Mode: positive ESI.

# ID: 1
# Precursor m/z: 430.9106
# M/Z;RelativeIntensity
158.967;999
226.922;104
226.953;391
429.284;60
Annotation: Likely inorganic or metal-containing ion. RT = 10.0 min

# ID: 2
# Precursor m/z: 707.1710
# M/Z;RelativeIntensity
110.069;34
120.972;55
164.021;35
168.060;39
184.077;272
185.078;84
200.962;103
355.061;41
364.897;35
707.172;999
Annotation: Likely siloxane background ion. This scan alone may not settle the call. RT = 8.5 min

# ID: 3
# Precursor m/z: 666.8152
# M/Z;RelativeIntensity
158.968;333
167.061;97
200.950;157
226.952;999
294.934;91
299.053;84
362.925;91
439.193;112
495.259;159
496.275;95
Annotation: Likely inorganic or metal-containing ion. This scan alone may not settle the call. RT = 9.9 min

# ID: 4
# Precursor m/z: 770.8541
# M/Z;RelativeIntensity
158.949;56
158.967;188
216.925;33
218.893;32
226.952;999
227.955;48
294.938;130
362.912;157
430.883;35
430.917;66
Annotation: Probably not a sample metabolite as such: salt cluster ion, C11H7O18F6Na10+. RT = 10.0 min

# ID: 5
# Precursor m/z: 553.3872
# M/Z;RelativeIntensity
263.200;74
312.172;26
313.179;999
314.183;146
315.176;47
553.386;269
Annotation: Likely formula C30H58O5S ([M+Na]+, ion C30H58NaO5S+). RT = 8.8 min.
Ranked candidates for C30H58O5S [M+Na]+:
  Didodecyl 3,3'-sulphinylbispropionate, CCCCCCCCCCCCOC(=O)CC[S+]([O-])CCC(=O)OCCCCCCCCCCCC: 37%
  not listed: 63%

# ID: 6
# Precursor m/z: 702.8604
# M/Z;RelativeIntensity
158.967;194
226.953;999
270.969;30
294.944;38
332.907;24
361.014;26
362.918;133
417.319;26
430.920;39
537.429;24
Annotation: Probably not a sample metabolite as such: salt cluster ion, C7H14O21P2Na9+. This scan alone may not settle the call. RT = 9.9 min

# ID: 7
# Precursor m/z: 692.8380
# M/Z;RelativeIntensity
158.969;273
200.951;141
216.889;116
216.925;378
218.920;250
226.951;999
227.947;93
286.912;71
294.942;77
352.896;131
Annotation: Likely inorganic or metal-containing ion. RT = 9.6 min

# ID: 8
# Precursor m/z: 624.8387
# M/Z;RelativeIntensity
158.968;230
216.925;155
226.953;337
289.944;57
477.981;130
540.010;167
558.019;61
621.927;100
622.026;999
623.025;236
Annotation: Likely inorganic or metal-containing ion. This scan alone may not settle the call. RT = 10.0 min

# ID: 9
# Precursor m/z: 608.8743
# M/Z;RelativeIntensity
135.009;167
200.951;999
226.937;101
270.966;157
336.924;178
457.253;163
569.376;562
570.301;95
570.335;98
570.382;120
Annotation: Likely inorganic or metal-containing ion. This scan alone may not settle the call. RT = 9.4 min

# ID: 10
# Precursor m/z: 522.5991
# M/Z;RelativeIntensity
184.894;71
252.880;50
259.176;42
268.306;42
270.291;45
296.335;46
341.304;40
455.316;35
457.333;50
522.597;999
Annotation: Best ion formula, uncertain: C36H76N+. This scan alone may not settle the call. RT = 8.6 min

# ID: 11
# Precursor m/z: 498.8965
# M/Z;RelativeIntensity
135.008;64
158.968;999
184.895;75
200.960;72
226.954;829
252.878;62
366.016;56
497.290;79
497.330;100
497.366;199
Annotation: Likely inorganic or metal-containing ion. This scan alone may not settle the call. RT = 9.2 min

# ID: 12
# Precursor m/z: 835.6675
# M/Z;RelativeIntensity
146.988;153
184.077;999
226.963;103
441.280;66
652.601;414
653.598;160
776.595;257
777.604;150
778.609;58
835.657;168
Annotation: Best ion formula, uncertain: C47H93N2NaO6P+. RT = 8.5 min.
Fragment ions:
  184.077: C12H10NO+
  776.595: C44H84NNaO6P+ (loss of C3H9N)
  777.604: C45H87NaO6P+ (loss of C2H6N2)
  835.657: C47H93N2NaO6P+ (precursor)

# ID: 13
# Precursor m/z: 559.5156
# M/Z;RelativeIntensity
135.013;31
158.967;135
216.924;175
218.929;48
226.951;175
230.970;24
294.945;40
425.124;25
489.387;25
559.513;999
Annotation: Likely inorganic or metal-containing ion. RT = 9.9 min

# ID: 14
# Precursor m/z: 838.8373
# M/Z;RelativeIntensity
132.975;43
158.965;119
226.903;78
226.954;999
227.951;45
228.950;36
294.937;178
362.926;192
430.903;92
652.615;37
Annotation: Probably not a sample metabolite as such: salt cluster ion, C12H8O20F6Na11+. RT = 9.7 min

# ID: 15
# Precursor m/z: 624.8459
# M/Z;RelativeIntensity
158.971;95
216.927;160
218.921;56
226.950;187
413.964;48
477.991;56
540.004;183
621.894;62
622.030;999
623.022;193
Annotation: Likely inorganic or metal-containing ion. This scan alone may not settle the call. RT = 9.6 min

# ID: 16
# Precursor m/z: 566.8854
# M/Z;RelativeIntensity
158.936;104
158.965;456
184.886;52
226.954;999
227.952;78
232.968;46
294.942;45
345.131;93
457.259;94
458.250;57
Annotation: Likely inorganic or metal-containing ion. This scan alone may not settle the call. RT = 9.3 min

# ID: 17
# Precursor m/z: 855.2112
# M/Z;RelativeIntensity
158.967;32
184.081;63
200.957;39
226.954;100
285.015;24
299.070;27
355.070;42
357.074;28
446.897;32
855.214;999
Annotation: Best ion formula, uncertain: C42H40NaO18+. This scan alone may not settle the call. RT = 9.3 min

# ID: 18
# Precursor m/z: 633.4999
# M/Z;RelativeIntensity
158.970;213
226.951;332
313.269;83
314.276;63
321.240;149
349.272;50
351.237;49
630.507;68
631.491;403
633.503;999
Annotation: Best ion formula, uncertain: C37H70NaO6+. This scan alone may not settle the call. RT = 9.2 min

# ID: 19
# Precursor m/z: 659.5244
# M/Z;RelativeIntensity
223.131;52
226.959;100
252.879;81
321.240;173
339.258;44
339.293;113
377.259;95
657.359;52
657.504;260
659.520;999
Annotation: Composition C39H72NaO6+; not identified further. This scan alone may not settle the call. RT = 9.2 min

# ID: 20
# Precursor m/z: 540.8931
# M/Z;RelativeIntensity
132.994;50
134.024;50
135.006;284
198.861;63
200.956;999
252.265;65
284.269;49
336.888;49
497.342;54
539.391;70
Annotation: Likely inorganic or metal-containing ion. This scan alone may not settle the call. RT = 9.3 min

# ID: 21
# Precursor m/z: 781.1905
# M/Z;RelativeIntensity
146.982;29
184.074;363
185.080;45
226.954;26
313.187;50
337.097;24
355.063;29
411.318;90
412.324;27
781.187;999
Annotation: Likely siloxane background ion. This scan alone may not settle the call. RT = 8.9 min

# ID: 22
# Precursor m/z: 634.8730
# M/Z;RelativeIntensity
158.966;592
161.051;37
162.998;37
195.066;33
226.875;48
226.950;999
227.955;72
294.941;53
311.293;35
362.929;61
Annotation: Likely inorganic or metal-containing ion. RT = 9.9 min

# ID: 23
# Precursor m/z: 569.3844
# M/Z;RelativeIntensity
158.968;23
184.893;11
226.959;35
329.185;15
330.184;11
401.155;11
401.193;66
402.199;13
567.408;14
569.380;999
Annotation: Composition C33H54NaO6+; not identified further. Another ion of the same compound would help confirm this. RT = 8.9 min

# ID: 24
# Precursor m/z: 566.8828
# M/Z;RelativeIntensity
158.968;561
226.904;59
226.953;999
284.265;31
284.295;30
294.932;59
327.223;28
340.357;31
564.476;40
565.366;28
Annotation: Likely inorganic or metal-containing ion. RT = 9.9 min

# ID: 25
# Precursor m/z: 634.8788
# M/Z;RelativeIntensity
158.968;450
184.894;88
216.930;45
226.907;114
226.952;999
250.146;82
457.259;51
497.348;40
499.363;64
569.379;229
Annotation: Likely inorganic or metal-containing ion. This scan alone may not settle the call. RT = 9.4 min

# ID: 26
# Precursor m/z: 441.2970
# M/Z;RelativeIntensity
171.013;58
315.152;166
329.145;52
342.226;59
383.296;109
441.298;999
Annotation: Composition C26H42NaO4+; not identified further. This scan alone may not settle the call. RT = 8.5 min

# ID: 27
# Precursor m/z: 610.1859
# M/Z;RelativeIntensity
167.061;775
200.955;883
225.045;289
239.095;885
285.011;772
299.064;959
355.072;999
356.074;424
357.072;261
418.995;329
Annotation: Likely siloxane background ion. This scan alone may not settle the call. RT = 9.7 min

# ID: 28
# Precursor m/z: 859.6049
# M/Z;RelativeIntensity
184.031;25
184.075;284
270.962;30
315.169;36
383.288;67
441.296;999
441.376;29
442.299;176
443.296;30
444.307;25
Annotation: Best ion formula, uncertain: C52H84NaO8+. RT = 8.5 min.
Fragment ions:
  383.288: C24H40NaO2+

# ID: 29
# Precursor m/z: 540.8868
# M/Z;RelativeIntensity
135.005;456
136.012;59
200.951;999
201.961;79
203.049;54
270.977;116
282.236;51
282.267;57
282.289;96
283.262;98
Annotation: Likely inorganic or metal-containing ion. RT = 9.9 min

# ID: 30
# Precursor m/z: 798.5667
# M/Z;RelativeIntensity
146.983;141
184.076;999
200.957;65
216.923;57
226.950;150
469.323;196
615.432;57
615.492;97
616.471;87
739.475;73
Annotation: Likely formula C44H80NO9P ([M+H]+, ion C44H81NO9P+). Likely class: Glycerophospholipids. RT = 8.8 min.
Fragment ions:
  146.983: C4H4O4P+
  184.076: C12H10NO+

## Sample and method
Source given for the study: animalia
Instrument: maXis
Preparation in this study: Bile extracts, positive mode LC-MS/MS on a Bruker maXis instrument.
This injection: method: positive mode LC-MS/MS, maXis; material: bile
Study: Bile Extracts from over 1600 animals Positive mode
Tags: Bile Acids, Animals, Bile Salts
Repository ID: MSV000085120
